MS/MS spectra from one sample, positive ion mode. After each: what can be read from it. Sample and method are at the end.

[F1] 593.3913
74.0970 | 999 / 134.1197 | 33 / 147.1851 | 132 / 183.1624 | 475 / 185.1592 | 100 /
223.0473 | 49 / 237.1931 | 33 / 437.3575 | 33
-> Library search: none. Formula candidates: C31H53N4O7+, score 0.13. Fragments with one fitting formula: 74.0970 C4H12N+. Retention 0.4 min.

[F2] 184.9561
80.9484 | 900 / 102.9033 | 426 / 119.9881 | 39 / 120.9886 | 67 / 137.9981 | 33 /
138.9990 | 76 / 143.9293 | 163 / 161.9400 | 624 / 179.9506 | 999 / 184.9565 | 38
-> Likely inorganic or metal-containing ion. Retention 0.7 min.

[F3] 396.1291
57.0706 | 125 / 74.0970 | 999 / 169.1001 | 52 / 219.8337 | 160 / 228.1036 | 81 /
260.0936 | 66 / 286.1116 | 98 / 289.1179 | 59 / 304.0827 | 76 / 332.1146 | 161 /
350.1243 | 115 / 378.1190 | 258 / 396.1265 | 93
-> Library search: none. No confident formula. Neutral losses: H2O to 378.1190, CH2O2 to 350.1243, CH2O2 + H2O to 332.1146. Fragments with one fitting formula: 74.0970 C4H12N+. Retention 2.1 min.

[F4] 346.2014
74.0971 | 261 C4H12N+ / 131.0863 | 19 C10H11+ / 138.0915 | 19 C8H12NO+ / 190.0865 | 22 C11H12NO2+ / 202.0872 | 24 C12H12NO2+ /
248.1634 | 93 / 265.0738 | 24 / 328.1246 | 26 / 346.2032 | 999 precursor
-> Tentative composition C20H28NO4+. Retention 2.4 min.

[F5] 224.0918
52.0044 | 16 / 79.0546 | 20 C6H7+ / 81.0703 | 20 C6H9+ / 93.0705 | 22 C7H9+ / 104.0230 | 18 /
107.0856 | 27 C8H11+ / 107.9352 | 17 / 109.9096 | 20 / 124.0756 | 22 C7H10NO+ / 135.0430 | 19 /
136.0753 | 50 C8H10NO+ / 146.0604 | 32 C9H8NO+ / 150.0547 | 37 C8H8NO2+ / 150.0909 | 40 C9H12NO+ / 164.0706 | 166 C9H10NO2+ /
164.1070 | 24 / 178.0863 | 56 C10H12NO2+ / 178.1231 | 26 / 182.0807 | 21 / 182.1171 | 20 /
192.1022 | 56 / 196.0974 | 21 C10H14NO3+ / 206.0635 | 28 / 206.0815 | 164 C11H12NO3+ / 206.1176 | 47 /
207.1030 | 19 / 224.0919 | 999 precursor
-> Likely formula C11H13NO4 ([M+H]+, ion C11H14NO4+). Retention 2.8 min.

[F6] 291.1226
105.0700 | 366 C8H9+ / 131.0856 | 386 C10H11+ / 136.0761 | 618 / 143.0854 | 476 C11H11+ / 145.1012 | 621 C11H13+ /
157.1014 | 703 C12H13+ / 159.0804 | 416 C11H11O+ / 159.1166 | 343 C12H15+ / 171.0804 | 322 C12H11O+ / 171.1170 | 451 C13H15+ /
173.0966 | 455 C12H13O+ / 175.0750 | 323 C11H11O2+ / 185.0965 | 596 C13H13O+ / 189.0914 | 457 C12H13O2+ / 199.0759 | 360 C13H11O2+ /
199.1119 | 523 C14H15O+ / 202.1228 | 332 / 203.1067 | 442 C13H15O2+ / 217.0855 | 428 / 217.1230 | 340 C14H17O2+ /
227.1076 | 388 C15H15O2+ / 231.1036 | 453 / 245.0828 | 423 / 245.1203 | 720 / 246.1121 | 389 /
273.0801 | 325 / 273.1220 | 999 / 274.1068 | 371
-> Ion formula C16H19O5+; adduct and structure open. Retention 2.9 min.

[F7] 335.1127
74.0971 | 483 / 119.0858 | 443 C9H11+ / 122.0603 | 512 / 143.0856 | 514 C11H11+ / 145.1015 | 639 C11H13+ /
157.1012 | 600 C12H13+ / 159.0805 | 492 C11H11O+ / 171.0808 | 442 C12H11O+ / 171.1170 | 555 C13H15+ / 173.0963 | 609 C12H13O+ /
175.0756 | 494 C11H11O2+ / 187.0757 | 547 C12H11O2+ / 187.1122 | 555 C13H15O+ / 197.0965 | 467 C14H13O+ / 199.1121 | 721 C14H15O+ /
201.0910 | 756 C13H13O2+ / 201.1275 | 500 C14H17O+ / 215.1061 | 869 / 217.0860 | 495 C13H13O3+ / 227.1074 | 478 C15H15O2+ /
229.0859 | 930 C14H13O3+ / 243.1011 | 999 / 261.1150 | 531 / 271.0985 | 711 / 271.1345 | 449 /
289.1107 | 821 / 317.1057 | 693 / 317.1936 | 461
-> Ion formula C17H19O7+; adduct and structure open. Retention 3.0 min.

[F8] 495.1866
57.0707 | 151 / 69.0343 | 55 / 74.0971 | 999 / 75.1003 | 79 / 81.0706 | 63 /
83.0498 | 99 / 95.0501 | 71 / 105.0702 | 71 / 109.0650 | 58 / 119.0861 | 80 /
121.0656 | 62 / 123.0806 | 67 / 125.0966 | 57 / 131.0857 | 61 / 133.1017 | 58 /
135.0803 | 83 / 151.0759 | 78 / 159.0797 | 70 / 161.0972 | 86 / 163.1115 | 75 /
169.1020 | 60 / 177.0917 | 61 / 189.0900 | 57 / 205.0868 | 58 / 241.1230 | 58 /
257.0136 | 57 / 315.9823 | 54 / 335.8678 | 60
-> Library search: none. No confident formula. Fragments with one fitting formula: 169.1020 C13H13+, 151.0759 C9H11O2+, 133.1017 C10H13+, 131.0857 C10H11+, 125.0966 C8H13O+, 123.0806 C8H11O+, 121.0656 C8H9O+, 119.0861 C9H11+, 109.0650 C7H9O+, 105.0702 C8H9+, 83.0498 C5H7O+, 81.0706 C6H9+, 74.0971 C4H12N+. Retention 5.2 min.

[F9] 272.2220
57.0706 | 80 C4H9+ / 58.9442 | 47 / 71.0498 | 98 C4H7O+ / 74.0971 | 999 C4H12N+ / 108.0345 | 49 /
170.1043 | 59 / 189.0930 | 55 / 212.1143 | 48 / 226.0882 | 77 / 226.1646 | 58 /
254.0799 | 70 / 258.7899 | 50
-> Likely formula C15H29NO3 ([M+H]+, ion C15H30NO3+). This scan alone may not settle the call. Retention 5.2 min.

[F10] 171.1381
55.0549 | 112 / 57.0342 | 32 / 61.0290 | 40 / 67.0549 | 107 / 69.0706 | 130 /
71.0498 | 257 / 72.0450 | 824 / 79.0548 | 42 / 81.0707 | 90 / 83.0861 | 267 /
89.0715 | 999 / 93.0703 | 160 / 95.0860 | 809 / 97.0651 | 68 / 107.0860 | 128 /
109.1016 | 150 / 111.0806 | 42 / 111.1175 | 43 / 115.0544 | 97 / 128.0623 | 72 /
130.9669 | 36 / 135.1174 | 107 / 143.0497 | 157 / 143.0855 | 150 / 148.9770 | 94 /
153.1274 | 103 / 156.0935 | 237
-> Likely formula C10H18O2 ([M+H]+, ion C10H19O2+). Retention 5.6 min.

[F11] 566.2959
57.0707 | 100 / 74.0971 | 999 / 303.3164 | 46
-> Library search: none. Formula candidates: C29H44NO10+, score 0.35. Fragments with one fitting formula: 74.0971 C4H12N+. Retention 6.7 min.

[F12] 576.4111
57.0707 | 141 C4H9+ / 74.0970 | 999 / 80.0765 | 55 / 87.0443 | 73 C4H7O2+ / 89.0603 | 687 C4H9O2+ /
100.9940 | 52 / 133.0860 | 425 C6H13O3+ / 213.0217 | 59 / 297.2545 | 72 / 437.8596 | 58
-> Tentative composition C30H58NO9+. The call may need more than this one scan. Retention 9.6 min.

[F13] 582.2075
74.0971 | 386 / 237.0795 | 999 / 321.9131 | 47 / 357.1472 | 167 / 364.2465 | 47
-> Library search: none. Formula candidates: C25H38NNaO11P+, score 0.16. Fragments with one fitting formula: 74.0971 C4H12N+. Retention 12.2 min.

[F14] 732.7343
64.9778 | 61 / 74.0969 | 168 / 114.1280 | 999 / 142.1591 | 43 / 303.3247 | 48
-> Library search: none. Formula candidates: C47H94N3O2+, score 0.48. Fragments with one fitting formula: 114.1280 C7H16N+, 74.0969 C4H12N+. Retention 12.3 min.

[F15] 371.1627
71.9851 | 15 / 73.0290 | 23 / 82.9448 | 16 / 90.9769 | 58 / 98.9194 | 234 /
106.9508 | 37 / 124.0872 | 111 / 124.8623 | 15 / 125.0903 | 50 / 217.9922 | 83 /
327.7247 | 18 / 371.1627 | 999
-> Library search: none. No confident formula. Fragments with one fitting formula: 124.0872 C6H10N3+, 73.0290 C3H5O2+. Retention 13.9 min.

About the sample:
Source given for the study: environmental samples
Instrument: Q Exactive HF
Study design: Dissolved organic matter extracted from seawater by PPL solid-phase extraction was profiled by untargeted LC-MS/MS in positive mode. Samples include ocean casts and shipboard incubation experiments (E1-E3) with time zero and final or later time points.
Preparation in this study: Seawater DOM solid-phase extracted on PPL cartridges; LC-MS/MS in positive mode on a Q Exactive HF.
Material: seawater dissolved organic matter
Extract: PPL solid-phase extraction
Setting: incubation experiment E3
Method: LC-MS/MS positive mode, Q Exactive HF
Study: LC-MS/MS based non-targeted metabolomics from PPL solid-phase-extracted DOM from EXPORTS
Keywords: DOM, LC-MS/MS
